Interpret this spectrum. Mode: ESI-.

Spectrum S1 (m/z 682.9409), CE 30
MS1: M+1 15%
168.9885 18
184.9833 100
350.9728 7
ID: Reads as inorganic or metal-containing ion. Confidence 0.65. RT 17.4 min.

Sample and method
Organism: Homo sapiens
Instrument: Agilent 6545 QTOF
Extract: 80% methanol
Material: breast cancer cells
Genotype: KDM2B knockdown (shKDM2B)
Strain: MDA-MB-231
This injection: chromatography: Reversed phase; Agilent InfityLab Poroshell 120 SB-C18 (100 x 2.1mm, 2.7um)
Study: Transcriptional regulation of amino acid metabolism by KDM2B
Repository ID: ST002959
